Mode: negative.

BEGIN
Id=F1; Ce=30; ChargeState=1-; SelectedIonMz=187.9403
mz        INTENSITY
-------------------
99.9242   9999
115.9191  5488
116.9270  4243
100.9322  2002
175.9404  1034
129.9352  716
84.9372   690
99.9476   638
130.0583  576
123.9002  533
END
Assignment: Likely inorganic or metal-containing ion. (p = 0.80). Observed at 7.3 min.

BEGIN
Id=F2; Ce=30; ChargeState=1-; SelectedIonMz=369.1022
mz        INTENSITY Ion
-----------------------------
323.0977  9999
161.0441  5234      C6H9O5-
113.0229  4287      C5H5O3-
71.0123   2178      C3H3O2-
END
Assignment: Composition C13H21O12-; not identified further. (p = 0.98). Observed at 7.3 min.

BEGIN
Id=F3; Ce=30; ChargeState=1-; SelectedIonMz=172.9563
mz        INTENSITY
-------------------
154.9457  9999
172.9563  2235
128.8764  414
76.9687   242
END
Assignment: Likely inorganic or metal-containing ion. This scan alone may not settle the call. (p = 0.78). Observed at 7.2 min.

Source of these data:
Species: Homo sapiens
Instrument: Thermo Q Exactive Plus Orbitrap
Time: time point 1
Method: HILIC, negative mode
Material: jejunum lumen supernatant
Sample metadata: factor: Time point 1
Dataset: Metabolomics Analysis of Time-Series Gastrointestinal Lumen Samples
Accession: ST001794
